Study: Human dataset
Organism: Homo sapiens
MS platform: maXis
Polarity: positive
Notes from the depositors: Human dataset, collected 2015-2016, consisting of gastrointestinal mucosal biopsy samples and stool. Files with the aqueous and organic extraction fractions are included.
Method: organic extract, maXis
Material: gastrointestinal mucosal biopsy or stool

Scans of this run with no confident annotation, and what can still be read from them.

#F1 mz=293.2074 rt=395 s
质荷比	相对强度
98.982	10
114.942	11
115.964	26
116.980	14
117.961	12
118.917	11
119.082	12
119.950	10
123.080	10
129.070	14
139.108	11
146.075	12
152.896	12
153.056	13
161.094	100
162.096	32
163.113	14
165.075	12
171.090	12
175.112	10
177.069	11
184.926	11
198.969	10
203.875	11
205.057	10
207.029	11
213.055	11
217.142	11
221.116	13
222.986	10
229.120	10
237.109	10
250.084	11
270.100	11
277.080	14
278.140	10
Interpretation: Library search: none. No formula scored well.

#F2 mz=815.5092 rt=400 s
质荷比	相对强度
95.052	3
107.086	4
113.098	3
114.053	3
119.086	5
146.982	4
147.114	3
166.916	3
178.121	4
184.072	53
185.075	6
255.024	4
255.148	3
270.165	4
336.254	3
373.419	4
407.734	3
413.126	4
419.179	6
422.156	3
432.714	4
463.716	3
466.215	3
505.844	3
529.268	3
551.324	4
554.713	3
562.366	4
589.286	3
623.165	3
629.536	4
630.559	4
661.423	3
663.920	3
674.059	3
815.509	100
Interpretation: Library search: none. No formula scored well. By mass alone: 119.086 C9H11+, 107.086 C8H11+.

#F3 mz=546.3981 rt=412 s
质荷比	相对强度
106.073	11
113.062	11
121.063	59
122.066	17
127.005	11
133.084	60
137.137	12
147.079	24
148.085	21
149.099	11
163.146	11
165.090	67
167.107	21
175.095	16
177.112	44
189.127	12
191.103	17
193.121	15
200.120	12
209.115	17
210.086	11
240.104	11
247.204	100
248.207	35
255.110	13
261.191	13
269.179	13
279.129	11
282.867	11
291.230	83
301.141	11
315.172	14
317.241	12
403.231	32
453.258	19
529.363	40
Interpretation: Fragment formulas: 291.230 C19H31O2+, 247.204 C17H27O+. C29H56NO8+; most likely C29H52O8 as [M+NH4]+. No structure assigned. Estimated probability 0.90.
Chance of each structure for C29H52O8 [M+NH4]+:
- CCCCCCCCCc1ccc(OCCOCCOCCOCCOCCOCCOCCO)cc1 20%
- CCCCCCC(C)(C)c1ccc(OCCOCCOCCOCCOCCOCCOCCO)cc1 17%
- none of these 63%

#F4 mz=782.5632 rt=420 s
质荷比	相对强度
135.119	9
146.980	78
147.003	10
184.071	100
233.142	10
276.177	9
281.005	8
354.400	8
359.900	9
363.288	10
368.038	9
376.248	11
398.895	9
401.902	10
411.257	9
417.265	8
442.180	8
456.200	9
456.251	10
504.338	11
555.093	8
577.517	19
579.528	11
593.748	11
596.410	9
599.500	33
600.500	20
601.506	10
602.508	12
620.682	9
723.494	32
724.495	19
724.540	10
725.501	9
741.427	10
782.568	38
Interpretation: Main product ions: 723.494 C39H73NaO8P+, 504.338 C24H52NNaO6P+, 456.251 C21H40NNaO6P+. Best ion formula, uncertain: C42H82NNaO8P+. Likely class: Glycerophospholipids. Estimated probability 0.79.

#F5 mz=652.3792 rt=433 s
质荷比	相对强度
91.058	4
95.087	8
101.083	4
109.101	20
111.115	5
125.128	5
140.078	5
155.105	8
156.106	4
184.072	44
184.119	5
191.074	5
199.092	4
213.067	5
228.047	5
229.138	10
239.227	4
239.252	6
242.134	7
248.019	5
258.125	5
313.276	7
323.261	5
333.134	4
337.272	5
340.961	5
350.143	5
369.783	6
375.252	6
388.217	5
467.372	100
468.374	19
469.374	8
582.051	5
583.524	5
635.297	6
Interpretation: Fragment formulas: 467.372 C28H51O5+, 109.101 C8H13+. Likely the lipid PS 25:1;O (C31H58NO11P, [M+H]+). Estimated probability 0.85.

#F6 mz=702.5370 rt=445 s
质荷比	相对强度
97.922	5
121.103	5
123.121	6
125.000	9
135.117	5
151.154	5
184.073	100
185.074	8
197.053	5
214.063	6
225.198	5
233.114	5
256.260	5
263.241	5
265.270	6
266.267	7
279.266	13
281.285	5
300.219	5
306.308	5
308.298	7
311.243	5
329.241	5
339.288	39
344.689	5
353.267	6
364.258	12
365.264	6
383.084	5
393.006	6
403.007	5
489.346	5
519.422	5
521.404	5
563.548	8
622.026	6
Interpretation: Assigned ions: 364.258 C18H39NO4P+, 339.288 C21H39O3+, 279.266 C19H35O+, 125.000 C2H6O4P+. Best ion formula, uncertain: C39H77NO7P+.

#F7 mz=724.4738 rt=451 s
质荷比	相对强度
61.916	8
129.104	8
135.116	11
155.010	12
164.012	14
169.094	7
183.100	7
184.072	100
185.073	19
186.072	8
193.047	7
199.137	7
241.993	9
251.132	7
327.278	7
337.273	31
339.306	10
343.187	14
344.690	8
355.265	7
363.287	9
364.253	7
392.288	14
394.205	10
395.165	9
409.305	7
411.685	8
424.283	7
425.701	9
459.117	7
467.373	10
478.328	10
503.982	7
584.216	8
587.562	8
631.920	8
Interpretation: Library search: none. Tentative formulas, best first: C36H71NO11P+ 0.12.

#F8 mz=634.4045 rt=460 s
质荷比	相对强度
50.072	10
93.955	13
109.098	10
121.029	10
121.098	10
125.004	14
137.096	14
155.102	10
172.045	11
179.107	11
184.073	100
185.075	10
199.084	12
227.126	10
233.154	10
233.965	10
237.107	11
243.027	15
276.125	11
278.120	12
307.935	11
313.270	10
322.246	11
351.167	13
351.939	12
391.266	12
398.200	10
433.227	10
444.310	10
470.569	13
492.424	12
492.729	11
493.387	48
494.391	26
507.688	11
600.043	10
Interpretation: Assigned ions: 494.391 C26H57NO5P+, 493.387 C30H53O5+. Best ion formula, uncertain: C32H61NO9P+. Estimated probability 0.74.
